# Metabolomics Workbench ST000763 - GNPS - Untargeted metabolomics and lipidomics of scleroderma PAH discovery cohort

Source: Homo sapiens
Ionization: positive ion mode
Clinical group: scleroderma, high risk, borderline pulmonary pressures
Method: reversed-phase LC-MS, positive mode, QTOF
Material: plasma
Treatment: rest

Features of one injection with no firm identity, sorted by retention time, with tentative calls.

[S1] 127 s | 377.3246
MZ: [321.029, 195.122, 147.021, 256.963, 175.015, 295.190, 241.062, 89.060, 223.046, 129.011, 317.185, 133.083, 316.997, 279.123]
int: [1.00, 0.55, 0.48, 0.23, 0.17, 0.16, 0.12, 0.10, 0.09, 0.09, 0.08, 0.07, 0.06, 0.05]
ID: Best ion formula, uncertain: C21H45O5+.

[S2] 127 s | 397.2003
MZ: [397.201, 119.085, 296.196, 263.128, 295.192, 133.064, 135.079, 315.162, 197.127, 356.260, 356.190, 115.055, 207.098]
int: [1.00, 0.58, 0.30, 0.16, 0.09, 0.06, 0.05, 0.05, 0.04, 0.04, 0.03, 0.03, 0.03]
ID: Best ion formula, uncertain: C24H29O5+. Confidence 0.66.
Assigned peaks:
- 397.201 C24H29O5+ precursor
- 263.128 C15H19O4+
- 133.064 C9H9O+
- 119.085 C9H11+
- 115.055 C9H7+
Structure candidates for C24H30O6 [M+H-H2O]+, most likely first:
- Dimethyldibenzylidene sorbitol, Cc1ccc(C2OC3COC(c4ccc(C)c(C)c4)OC3C(C(O)CO)O2)cc1C 0.17
- none of these 0.83

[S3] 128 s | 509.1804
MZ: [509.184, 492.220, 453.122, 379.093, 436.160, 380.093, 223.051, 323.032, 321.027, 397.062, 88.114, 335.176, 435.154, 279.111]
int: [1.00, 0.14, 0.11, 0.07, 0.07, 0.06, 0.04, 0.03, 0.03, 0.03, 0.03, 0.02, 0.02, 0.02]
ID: No formula scored well. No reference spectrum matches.

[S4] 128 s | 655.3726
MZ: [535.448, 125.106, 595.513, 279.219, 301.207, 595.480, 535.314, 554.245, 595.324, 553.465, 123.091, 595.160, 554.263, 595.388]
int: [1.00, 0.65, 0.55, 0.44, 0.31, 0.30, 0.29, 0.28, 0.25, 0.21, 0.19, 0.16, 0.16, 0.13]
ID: Fragments with one fitting formula: 125.106 C7H13N2+, 123.091 C7H11N2+. No formula scored well. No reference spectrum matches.

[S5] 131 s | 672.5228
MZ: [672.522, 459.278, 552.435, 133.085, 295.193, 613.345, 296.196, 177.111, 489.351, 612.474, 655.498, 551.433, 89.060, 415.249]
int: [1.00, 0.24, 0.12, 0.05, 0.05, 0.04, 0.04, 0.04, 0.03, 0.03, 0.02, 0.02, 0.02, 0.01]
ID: Best ion formula, uncertain: C34H74NO11+. Likely class: Organooxygen compounds. Confidence 0.86.
Assigned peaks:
- 672.522 C34H74NO11+ precursor
- 655.498 C34H71O11+
- 459.278 C20H43O11+
- 295.193 C20H25NO+•
- 177.111 C8H17O4+
- 133.085 C6H13O3+
- 89.060 C4H9O2+

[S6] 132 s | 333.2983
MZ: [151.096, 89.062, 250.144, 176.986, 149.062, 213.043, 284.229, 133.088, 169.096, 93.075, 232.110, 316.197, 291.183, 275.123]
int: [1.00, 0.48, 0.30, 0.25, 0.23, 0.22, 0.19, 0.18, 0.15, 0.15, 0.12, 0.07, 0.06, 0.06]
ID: Best ion formula, uncertain: C19H41O4+.

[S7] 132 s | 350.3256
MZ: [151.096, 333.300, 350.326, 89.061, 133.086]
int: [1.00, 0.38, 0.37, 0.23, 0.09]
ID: Tentatively 2-[2-(2-tridecoxyethoxy)ethoxy]ethanol, CCCCCCCCCCCCCOCCOCCOCCO or a related isomer (C19H40O4, [M+NH4]+). Likely class: Organooxygen compounds. Confidence 0.51.
Assigned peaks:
- 350.326 C19H44NO4+ precursor
- 333.300 C19H41O4+
- 151.096 C6H15O4+
Structure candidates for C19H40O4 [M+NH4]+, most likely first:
- 2-[2-(2-tridecoxyethoxy)ethoxy]ethanol, CCCCCCCCCCCCCOCCOCCOCCO 0.51
- none of these 0.49

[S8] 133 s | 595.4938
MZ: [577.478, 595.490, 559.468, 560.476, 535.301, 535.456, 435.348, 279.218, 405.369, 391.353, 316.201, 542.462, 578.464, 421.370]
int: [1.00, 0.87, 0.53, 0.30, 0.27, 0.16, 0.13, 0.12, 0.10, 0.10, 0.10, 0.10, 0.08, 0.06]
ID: Best ion formula, uncertain: C36H67O6+. A better scan would help confirm this.

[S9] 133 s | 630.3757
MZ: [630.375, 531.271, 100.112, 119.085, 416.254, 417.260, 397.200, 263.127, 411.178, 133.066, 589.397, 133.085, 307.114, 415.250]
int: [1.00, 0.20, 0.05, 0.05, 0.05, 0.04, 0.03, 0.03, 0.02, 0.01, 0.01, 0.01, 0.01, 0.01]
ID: Fragments with one fitting formula: 119.085 C9H11+, 100.112 C6H14N+. Formula candidates: C32H57NO9P+, score 0.38. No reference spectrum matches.

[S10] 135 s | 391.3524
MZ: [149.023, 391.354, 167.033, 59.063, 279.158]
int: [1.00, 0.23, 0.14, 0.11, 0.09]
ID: Composition C21H47N2O4+; not identified further. Another ion of the same compound would help confirm this.

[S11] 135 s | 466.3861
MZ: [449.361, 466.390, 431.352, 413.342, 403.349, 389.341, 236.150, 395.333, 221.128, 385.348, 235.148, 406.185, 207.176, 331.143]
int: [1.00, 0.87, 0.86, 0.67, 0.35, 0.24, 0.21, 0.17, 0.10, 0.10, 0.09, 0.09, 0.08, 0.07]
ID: Best ion formula, uncertain: C28H52NO4+. Confidence 0.76.
Assigned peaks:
- 466.390 C28H52NO4+ precursor
- 449.361 C28H49O4+
- 431.352 C28H47O3+
- 413.342 C28H45O2+
- 395.333 C28H43O+
- 389.341 C26H45O2+
- 385.348 C27H45O+
- 235.148 C18H19+
Structure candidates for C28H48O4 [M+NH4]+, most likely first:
- CC(C)CCCC(C)C1CCC2C(CC(=O)O)C(C3(C)CCC(O)CC3=O)CCC2(C)C1 0.21
- CC=CCC1C(CC)C=CC(CCCCCCCC(=O)O)C1CCCCCCCC(=O)O 0.03
- none of these 0.76

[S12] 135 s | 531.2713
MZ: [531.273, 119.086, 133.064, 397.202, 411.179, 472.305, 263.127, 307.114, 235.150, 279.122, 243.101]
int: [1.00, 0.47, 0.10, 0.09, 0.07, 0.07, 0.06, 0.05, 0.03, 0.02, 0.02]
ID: Best ion formula, uncertain: C33H39O6+. Another ion of the same compound would help confirm this. Confidence 0.61.
Assigned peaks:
- 531.273 C33H39O6+ precursor
- 411.179 C24H27O6+
- 397.202 C24H29O5+
- 279.122 C15H19O5+
- 263.127 C15H19O4+
- 243.101 C15H15O3+
- 133.064 C9H9O+
- 119.086 C9H11+

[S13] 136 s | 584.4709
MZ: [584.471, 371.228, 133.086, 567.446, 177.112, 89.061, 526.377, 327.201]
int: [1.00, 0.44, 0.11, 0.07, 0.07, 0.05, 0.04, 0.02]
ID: Tentatively CCCCCCCCCCCCCCOCCOCCOCCOCCOCCOCCOCCOCCO or a related isomer (C30H62O9, [M+NH4]+). Likely class: Organooxygen compounds. Confidence 0.51.
Assigned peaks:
- 584.471 C30H66NO9+ precursor
- 567.446 C30H63O9+
- 371.228 C16H35O9+
- 327.201 C14H31O8+
- 177.112 C8H17O4+
- 133.086 C6H13O3+
Structure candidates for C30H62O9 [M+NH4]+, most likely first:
- CCCCCCCCCCCCCCOCCOCCOCCOCCOCCOCCOCCOCCO 0.39
- CCCCCCCCCCCCC(C)OCCOCCOCCOCCOCCOCCOCCOCCO (in silico) 0.05
- none of these 0.56

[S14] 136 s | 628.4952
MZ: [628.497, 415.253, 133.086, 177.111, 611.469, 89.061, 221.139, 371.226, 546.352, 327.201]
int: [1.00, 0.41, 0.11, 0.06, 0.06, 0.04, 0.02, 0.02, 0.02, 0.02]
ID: C32H70NO10+; most likely C32H66O10 as [M+NH4]+. No structure assigned. Likely class: Organooxygen compounds. Confidence 0.84.
Assigned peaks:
- 611.469 C32H67O10+
- 415.253 C18H39O10+
- 371.226 C16H35O9+
- 327.201 C14H31O8+
- 221.139 C10H21O5+
- 177.111 C8H17O4+
- 133.086 C6H13O3+
Structure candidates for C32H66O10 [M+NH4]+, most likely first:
- CCCCCCCCCCCCCCOCCOCCOCCOCCOCCOCCOCCOCCOCCO 0.44
- CCCCCCCCCCCCC(C)OCCOCCOCCOCCOCCOCCOCCOCCOCCO (in silico) 0.03
- none of these 0.53

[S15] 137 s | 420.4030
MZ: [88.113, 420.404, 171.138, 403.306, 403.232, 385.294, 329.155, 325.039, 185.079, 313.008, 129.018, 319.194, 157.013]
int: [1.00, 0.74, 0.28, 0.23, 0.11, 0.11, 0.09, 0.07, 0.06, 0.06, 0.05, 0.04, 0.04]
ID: Fragments with one fitting formula: 171.138 C10H19O2+, 88.113 C5H14N+. No formula scored well. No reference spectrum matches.

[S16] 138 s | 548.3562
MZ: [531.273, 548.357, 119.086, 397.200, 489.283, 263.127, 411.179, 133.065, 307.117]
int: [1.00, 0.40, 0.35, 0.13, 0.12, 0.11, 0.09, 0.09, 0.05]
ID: Best ion formula, uncertain: C26H54NNaO7P+. What was isolated is the M+2 isotope of that ion.

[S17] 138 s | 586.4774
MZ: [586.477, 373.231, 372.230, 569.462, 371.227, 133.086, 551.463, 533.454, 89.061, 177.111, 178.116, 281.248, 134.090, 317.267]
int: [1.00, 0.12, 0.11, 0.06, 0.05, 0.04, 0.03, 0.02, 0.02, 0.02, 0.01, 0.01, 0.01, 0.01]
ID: Best ion formula, uncertain: C30H66NO9+. What was isolated is the M+2 isotope of that ion.

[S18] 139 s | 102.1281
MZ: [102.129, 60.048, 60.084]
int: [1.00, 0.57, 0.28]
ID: Best ion formula, uncertain: C6H16N+.

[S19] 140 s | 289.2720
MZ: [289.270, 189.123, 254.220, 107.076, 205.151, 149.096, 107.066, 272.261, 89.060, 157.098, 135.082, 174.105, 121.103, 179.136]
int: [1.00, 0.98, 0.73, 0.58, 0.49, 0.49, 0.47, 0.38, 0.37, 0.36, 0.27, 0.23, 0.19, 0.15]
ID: Best ion formula, uncertain: C17H37O3+. A better scan would help confirm this.

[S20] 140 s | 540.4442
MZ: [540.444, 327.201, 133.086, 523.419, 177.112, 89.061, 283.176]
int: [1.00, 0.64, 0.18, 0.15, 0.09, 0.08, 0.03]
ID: C28H62NO8+; most likely C28H58O8 as [M+NH4]+. No structure assigned. Confidence 0.87.
Assigned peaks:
- 540.444 C28H62NO8+ precursor
- 523.419 C28H59O8+
- 327.201 C14H31O8+
- 283.176 C12H27O7+
Structure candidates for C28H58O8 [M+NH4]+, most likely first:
- CCCCCCCCCCCCCCOCCOCCOCCOCCOCCOCCOCCO 0.26
- CCCCCCCCCCCCC(C)OCCOCCOCCOCCOCCOCCOCCO (in silico) 0.06
- none of these 0.68

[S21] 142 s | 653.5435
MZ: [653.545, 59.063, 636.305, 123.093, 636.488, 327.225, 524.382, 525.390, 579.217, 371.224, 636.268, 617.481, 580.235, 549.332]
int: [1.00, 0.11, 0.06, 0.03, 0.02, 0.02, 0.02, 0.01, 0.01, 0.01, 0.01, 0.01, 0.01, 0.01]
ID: Composition C38H73N2O6+; not identified further. Another ion of the same compound would help confirm this.

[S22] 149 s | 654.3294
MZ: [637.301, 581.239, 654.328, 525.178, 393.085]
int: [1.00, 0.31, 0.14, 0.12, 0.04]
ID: Best ion formula, uncertain: C33H54NO8P2+. A better scan would help confirm this.

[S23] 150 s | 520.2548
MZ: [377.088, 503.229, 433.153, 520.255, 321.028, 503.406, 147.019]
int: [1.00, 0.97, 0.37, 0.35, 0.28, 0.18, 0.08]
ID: Neutral losses: NH3 to 503.229. Formula candidates: C28H39KN3O4+, score 0.89. If right, neutral C28H39N3O4, [M+K]+. If C28H39KN3O4+: fragments: 503.229 C28H36KN2O4+, 433.153 C23H26KN2O4+, 377.088 C19H18KN2O4+, 321.028 C15H10KN2O4+. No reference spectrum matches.

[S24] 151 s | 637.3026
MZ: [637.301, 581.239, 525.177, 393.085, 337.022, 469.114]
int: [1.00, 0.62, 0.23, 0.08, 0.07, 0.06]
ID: Best ion formula, uncertain: C33H51O8P2+. Another ion of the same compound would help confirm this. Confidence 0.70.
Assigned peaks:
- 637.301 C33H51O8P2+ precursor
- 581.239 C29H43O8P2+
- 525.177 C25H35O8P2+
- 393.085 C15H23O8P2+

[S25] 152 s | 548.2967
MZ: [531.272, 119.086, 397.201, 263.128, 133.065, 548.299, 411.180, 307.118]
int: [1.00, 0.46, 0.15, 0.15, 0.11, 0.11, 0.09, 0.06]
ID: C33H42NO6+; most likely C33H38O6 as [M+NH4]+. No structure assigned. Confidence 0.90.
Assigned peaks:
- 548.299 C33H42NO6+ precursor
- 531.272 C33H39O6+
- 411.180 C24H27O6+
- 397.201 C24H29O5+
- 307.118 C16H19O6+
- 263.128 C15H19O4+
- 133.065 C9H9O+
- 119.086 C9H11+

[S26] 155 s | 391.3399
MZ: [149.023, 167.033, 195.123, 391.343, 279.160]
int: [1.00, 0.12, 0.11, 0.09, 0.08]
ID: Composition C22H47O5+; not identified further. A better scan would help confirm this.

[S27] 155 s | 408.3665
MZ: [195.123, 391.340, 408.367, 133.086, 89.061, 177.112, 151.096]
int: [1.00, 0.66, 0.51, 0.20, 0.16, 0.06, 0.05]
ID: Tentatively 2-[2-[2-(2-tetradecoxyethoxy)ethoxy]ethoxy]ethanol, CCCCCCCCCCCCCCOCCOCCOCCOCCO or a related isomer (C22H46O5, [M+NH4]+). Likely class: Organooxygen compounds. Confidence 0.51.
Assigned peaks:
- 408.367 C22H50NO5+ precursor
- 391.340 C22H47O5+
- 195.123 C8H19O5+
- 151.096 C6H15O4+
Structure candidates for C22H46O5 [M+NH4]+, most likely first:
- 2-[2-[2-(2-tetradecoxyethoxy)ethoxy]ethoxy]ethanol, CCCCCCCCCCCCCCOCCOCCOCCOCCO 0.51
- none of these 0.49

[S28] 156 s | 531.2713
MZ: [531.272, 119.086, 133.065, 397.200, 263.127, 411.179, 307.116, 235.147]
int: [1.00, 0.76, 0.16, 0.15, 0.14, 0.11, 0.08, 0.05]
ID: Best ion formula, uncertain: C33H39O6+. Another ion of the same compound would help confirm this. Confidence 0.85.
Assigned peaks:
- 531.272 C33H39O6+ precursor
- 411.179 C24H27O6+
- 397.200 C24H29O5+
- 307.116 C16H19O6+
- 263.127 C15H19O4+
- 235.147 C18H19+
- 133.065 C9H9O+
- 119.086 C9H11+

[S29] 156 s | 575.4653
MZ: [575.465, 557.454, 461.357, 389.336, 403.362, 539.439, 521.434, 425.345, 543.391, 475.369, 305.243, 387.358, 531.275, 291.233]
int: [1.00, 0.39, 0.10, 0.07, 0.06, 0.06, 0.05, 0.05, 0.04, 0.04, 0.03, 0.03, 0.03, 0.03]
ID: Best ion formula, uncertain: C36H63O5+. A better scan would help confirm this. Confidence 0.76.
Assigned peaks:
- 575.465 C36H63O5+ precursor
- 557.454 C36H61O4+
- 521.434 C36H57O2+
- 291.233 C19H31O2+
